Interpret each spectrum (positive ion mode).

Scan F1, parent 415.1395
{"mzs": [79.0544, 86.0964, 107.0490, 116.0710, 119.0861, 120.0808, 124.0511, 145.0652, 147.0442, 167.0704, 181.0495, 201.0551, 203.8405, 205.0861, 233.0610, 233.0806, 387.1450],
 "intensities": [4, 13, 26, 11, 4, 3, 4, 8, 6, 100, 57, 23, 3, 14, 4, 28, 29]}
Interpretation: Formula candidates: C23H19N4O4+ (score 0.19, explains 92%). Losses from the precursor: CO to 387.1450. Fragments with one fitting formula: 116.0710 C5H10NO2+, 86.0964 C5H12N+. Observed at 181 s.

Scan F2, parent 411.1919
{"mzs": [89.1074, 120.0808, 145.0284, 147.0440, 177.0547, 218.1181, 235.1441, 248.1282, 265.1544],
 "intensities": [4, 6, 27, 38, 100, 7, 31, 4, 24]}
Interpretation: Likely COc1cc(C=CC(=O)NCCCCNC(=O)C=Cc2ccc(O)cc2)ccc1O (C23H26N2O5, [M+H]+). Class: Cinnamic acids and derivatives. Observed at 184 s.
Annotated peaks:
  89.1074: C4H13N2+
  120.0808: C8H10N+
  145.0284: C9H5O2+
  147.0440: C9H7O2+ coumaroyl acylium
  177.0547: C10H9O3+ feruloyl acylium
  218.1181: C13H16NO2+
  235.1441: C13H19N2O2+
  248.1282: C14H18NO3+
  265.1544: C14H21N2O3+
Possible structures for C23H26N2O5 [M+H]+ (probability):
  0.73 COc1cc(C=CC(=O)NCCCCNC(=O)C=Cc2ccc(O)cc2)ccc1O
  0.04 Coumaroyl feruloylputrescine, COc1cc(C=CC(=O)N(CCCCN)C(=O)C=Cc2ccc(O)cc2)ccc1O
  0.23 not listed

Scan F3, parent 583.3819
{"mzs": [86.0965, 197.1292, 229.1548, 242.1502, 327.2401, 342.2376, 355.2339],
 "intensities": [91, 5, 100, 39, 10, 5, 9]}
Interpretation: Likely formula C28H50N6O7 ([M+H]+, ion C28H51N6O7+). Observed at 183 s.
Annotated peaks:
  86.0965: C5H12N+
  197.1292: C10H17N2O2+
  229.1548: C11H21N2O3+
  242.1502: C11H20N3O3+
  327.2401: C16H31N4O3+
  355.2339: C17H31N4O4+

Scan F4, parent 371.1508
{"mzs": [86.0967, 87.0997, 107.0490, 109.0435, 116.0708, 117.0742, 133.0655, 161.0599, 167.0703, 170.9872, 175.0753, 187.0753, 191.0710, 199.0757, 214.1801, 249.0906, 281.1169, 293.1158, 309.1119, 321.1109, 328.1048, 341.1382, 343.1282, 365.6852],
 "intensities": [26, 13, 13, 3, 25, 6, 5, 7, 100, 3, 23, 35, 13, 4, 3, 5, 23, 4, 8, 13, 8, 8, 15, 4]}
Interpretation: Fragments with one fitting formula: 116.0708 C5H10NO2+, 86.0967 C5H12N+. Commonly read as 86.0967 (leucine or isoleucine immonium), though other structures fit. Observed at 181 s.

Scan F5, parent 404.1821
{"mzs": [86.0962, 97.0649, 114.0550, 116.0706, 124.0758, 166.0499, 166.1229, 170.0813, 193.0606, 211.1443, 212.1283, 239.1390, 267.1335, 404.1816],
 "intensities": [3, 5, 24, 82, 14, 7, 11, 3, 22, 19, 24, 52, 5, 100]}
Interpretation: Formula candidates: C20H26N3O6+ (score 0.55, explains 96%). The first would be C20H25N3O6 as [M+H]+. Assuming C20H26N3O6+: peaks explained: 267.1335 C13H19N2O4+, 239.1390 C12H19N2O3+, 212.1283 C11H18NO3+, 211.1443 C11H19N2O2+, 193.0606 C9H9N2O3+, 166.1229 C10H16NO+, 166.0499 C8H8NO3+, 124.0758 C7H10NO+, 116.0706 C5H10NO2+, 114.0550 C5H8NO2+, 97.0649 C6H9O+. Observed at 172 s.

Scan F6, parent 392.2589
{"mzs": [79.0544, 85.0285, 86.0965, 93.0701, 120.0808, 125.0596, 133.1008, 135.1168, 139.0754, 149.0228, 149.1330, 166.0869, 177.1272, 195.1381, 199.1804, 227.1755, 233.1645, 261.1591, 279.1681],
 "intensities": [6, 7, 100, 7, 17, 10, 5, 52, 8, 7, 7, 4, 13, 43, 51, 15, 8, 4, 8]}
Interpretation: Fragments with one fitting formula: 149.1330 C11H17+, 135.1168 C10H15+, 120.0808 C8H10N+, 93.0701 C7H9+, 86.0965 C5H12N+, 85.0285 C4H5O2+, 79.0544 C6H7+. Commonly read as 120.0808 (phenylalanine immonium), 86.0965 (leucine or isoleucine immonium), though other structures fit. Observed at 170 s.

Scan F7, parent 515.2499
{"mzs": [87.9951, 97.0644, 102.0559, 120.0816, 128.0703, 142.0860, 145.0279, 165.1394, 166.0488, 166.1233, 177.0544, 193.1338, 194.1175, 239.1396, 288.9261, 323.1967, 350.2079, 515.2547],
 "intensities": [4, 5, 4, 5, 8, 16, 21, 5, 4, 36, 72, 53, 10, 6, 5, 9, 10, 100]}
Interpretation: Fragments with one fitting formula: 166.1233 C10H16NO+, 165.1394 C10H17N2+, 120.0816 C8H10N+, 102.0559 C4H8NO2+. Observed at 183 s.

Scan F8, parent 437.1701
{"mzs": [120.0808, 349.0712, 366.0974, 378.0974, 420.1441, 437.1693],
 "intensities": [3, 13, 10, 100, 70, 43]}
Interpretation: Formula candidates: C24H25N2O6+ (score 0.62, explains 83%); C16H29N4O8S+ (score 0.25, explains 85%). Assuming C24H25N2O6+: assigned ions: 420.1441 C24H22NO6+, 378.0974 C21H16NO6+, 366.0974 C20H16NO6+, 349.0712 C20H13O6+. Losses from the precursor: NH3 to 420.1441, C3H9N to 378.0974. Observed at 174 s.

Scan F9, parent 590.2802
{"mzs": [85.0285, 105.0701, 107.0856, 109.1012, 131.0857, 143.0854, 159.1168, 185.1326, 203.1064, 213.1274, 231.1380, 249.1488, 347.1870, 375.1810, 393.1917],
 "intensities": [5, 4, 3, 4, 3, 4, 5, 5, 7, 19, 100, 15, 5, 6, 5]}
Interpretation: Likely formula C27H40O13 ([M+NH4]+, ion C27H44NO13+). Observed at 172 s.
Annotated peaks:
  85.0285: C4H5O2+
  105.0701: C8H9+
  109.1012: C8H13+
  159.1168: C12H15+
  185.1326: C14H17+
  203.1064: C13H15O2+
  213.1274: C15H17O+
  231.1380: C15H19O2+
  249.1488: C15H21O3+
  347.1870: C20H27O5+
  393.1917: C21H29O7+

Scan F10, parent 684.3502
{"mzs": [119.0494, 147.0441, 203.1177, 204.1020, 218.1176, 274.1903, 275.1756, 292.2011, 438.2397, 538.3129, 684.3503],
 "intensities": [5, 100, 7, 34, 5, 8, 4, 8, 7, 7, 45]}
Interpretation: Formula candidates: C36H50N3O10+ (score 0.10, explains 100%). Observed at 173 s.

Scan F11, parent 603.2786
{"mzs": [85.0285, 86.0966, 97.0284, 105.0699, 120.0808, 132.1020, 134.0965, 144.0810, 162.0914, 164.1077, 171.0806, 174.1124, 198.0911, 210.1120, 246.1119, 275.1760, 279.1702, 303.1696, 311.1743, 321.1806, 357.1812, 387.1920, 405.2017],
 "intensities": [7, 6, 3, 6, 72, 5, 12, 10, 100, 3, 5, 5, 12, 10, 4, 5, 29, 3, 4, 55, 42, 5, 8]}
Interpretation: Best ion formula, uncertain: C27H43N2O13+. Observed at 171 s.
Annotated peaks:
  85.0285: C4H5O2+
  86.0966: C5H12N+
  105.0699: C8H9+
  120.0808: C8H10N+
  132.1020: C6H14NO2+
  134.0965: C9H12N+
  144.0810: C10H10N+
  162.0914: C10H12NO+
  171.0806: C12H11O+
  174.1124: C8H16NO3+
  198.0911: C13H12NO+
  210.1120: C11H16NO3+
  275.1760: C16H23N2O2+
  279.1702: C15H23N2O3+
  321.1806: C17H25N2O4+
  405.2017: C21H29N2O6+

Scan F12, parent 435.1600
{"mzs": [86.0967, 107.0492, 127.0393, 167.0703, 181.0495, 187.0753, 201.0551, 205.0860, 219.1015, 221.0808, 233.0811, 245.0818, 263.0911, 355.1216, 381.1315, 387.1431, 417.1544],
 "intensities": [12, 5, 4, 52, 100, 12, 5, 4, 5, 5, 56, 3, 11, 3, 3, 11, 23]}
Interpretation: Formula candidates: C17H27N2O11+ (score 0.40, explains 83%). Fragments with one fitting formula: 86.0967 C5H12N+. Observed at 176 s.

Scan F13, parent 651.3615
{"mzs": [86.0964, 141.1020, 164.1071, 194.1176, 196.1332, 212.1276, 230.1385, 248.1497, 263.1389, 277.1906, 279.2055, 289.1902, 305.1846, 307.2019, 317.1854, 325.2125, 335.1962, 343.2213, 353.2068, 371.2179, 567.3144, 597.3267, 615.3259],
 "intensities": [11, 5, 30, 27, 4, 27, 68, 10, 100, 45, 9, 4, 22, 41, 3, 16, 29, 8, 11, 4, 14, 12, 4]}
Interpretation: Best ion formula, uncertain: C32H51N4O10+. A better scan would help confirm this. Observed at 177 s.
Annotated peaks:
  86.0964: C5H12N+
  141.1020: C7H13N2O+
  164.1071: C10H14NO+
  194.1176: C11H16NO2+
  212.1276: C11H18NO3+
  230.1385: C11H20NO4+
  248.1497: C11H22NO5+
  263.1389: C14H19N2O3+
  277.1906: C16H25N2O2+
  279.2055: C16H27N2O2+
  289.1902: C17H25N2O2+
  305.1846: C17H25N2O3+
  307.2019: C17H27N2O3+
  325.2125: C17H29N2O4+
  335.1962: C18H27N2O4+
  343.2213: C17H31N2O5+
  353.2068: C18H29N2O5+
  567.3144: C30H47O10+
  597.3267: C32H45N4O7+

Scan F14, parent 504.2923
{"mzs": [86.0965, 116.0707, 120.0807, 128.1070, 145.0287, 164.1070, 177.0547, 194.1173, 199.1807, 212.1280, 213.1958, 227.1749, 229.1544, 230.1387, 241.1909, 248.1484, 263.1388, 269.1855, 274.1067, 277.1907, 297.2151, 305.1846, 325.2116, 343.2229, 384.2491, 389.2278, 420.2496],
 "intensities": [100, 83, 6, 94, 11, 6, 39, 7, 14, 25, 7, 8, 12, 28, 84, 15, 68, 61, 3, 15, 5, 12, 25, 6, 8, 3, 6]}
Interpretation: Likely formula C23H41N3O9 ([M+H]+, ion C23H42N3O9+). Observed at 167 s.
Annotated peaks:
  86.0965: C5H12N+
  116.0707: C5H10NO2+
  120.0807: C8H10N+
  128.1070: C7H14NO+
  145.0287: C9H5O2+
  164.1070: C10H14NO+
  177.0547: C10H9O3+
  194.1173: C11H16NO2+
  199.1807: C11H23N2O+
  212.1280: C11H18NO3+
  213.1958: C12H25N2O+
  227.1749: C12H23N2O2+
  229.1544: C11H21N2O3+
  230.1387: C11H20NO4+
  241.1909: C13H25N2O2+
  248.1484: C11H22NO5+
  263.1388: C14H19N2O3+
  269.1855: C14H25N2O3+
  277.1907: C16H25N2O2+
  325.2116: C17H29N2O4+
  343.2229: C17H31N2O5+
  384.2491: C19H34N3O5+
  420.2496: C22H34N3O5+

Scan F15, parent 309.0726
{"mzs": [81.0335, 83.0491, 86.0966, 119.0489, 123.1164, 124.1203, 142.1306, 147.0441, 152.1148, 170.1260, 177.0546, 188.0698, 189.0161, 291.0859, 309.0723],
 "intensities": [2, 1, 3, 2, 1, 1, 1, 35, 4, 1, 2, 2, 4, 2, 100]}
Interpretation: Formula candidates: C14H17N2O2S2+ (score 0.40, explains 67%); C13H13N2O7+ (score 0.14, explains 59%). Fragments with one fitting formula: 86.0966 C5H12N+. Observed at 175 s.

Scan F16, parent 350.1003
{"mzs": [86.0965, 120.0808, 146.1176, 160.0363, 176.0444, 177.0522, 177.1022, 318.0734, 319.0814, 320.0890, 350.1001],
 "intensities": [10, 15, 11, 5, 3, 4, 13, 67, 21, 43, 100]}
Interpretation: Formula candidates: C18H17NNaO5+ (score 0.14, explains 86%). Losses from the precursor: CH2O to 320.0890, CH4O to 318.0734. Fragments with one fitting formula: 120.0808 C8H10N+, 86.0965 C5H12N+. Commonly read as 120.0808 (phenylalanine immonium), 86.0965 (leucine or isoleucine immonium), though other structures fit. Observed at 178 s.

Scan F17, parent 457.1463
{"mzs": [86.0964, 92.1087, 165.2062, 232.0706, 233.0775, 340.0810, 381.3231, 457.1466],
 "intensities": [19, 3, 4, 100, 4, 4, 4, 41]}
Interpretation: Fragments with one fitting formula: 86.0964 C5H12N+. Commonly read as 86.0964 (leucine or isoleucine immonium), though other structures fit. Observed at 181 s.

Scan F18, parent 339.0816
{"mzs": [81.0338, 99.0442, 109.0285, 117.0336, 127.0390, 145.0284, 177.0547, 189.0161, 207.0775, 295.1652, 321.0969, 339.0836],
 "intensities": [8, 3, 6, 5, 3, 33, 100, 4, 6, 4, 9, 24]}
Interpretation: Likely formula C17H16O6 ([M+Na]+, ion C17H16NaO6+). This ion alone may not settle the call. Observed at 178 s.
Annotated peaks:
  81.0338: C5H5O+
  109.0285: C6H5O2+
  117.0336: C8H5O+
  145.0284: C9H5O2+
  177.0547: C10H9O3+
  189.0161: C8H6NaO4+
  207.0775: C13H12NaO+
  339.0836: C17H16NaO6+ precursor

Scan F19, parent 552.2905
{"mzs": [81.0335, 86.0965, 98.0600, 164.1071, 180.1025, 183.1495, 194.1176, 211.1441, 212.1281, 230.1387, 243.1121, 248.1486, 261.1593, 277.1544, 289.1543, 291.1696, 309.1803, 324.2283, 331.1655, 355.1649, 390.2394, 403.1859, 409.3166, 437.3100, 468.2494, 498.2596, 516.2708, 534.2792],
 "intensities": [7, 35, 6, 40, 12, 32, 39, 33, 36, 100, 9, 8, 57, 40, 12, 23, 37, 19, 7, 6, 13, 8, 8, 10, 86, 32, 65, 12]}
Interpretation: Best ion formula, uncertain: C27H42N3O9+. Observed at 174 s.
Annotated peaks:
  81.0335: C5H5O+
  86.0965: C5H12N+
  98.0600: C5H8NO+
  164.1071: C10H14NO+
  180.1025: C10H14NO2+
  183.1495: C10H19N2O+
  194.1176: C11H16NO2+
  211.1441: C11H19N2O2+
  212.1281: C11H18NO3+
  230.1387: C11H20NO4+
  243.1121: C14H15N2O2+
  248.1486: C11H22NO5+
  261.1593: C15H21N2O2+
  277.1544: C15H21N2O3+
  289.1543: C16H21N2O3+
  291.1696: C16H23N2O3+
  309.1803: C16H25N2O4+
  324.2283: C17H30N3O3+
  331.1655: C18H23N2O4+
  390.2394: C21H32N3O4+
  403.1859: C21H27N2O6+
  468.2494: C26H34N3O5+
  498.2596: C27H36N3O6+
  516.2708: C27H38N3O7+
  534.2792: C27H40N3O8+

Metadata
Sample origin: Zea mays, Bacillus subtilis
Acquired on: Q-Exactive
Study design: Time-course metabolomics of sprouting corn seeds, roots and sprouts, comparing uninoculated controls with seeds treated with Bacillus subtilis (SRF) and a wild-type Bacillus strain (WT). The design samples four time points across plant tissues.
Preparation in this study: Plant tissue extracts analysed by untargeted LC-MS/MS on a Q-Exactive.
Sample: time: time point T4; material: seed
Data set: Corn Time Laps II
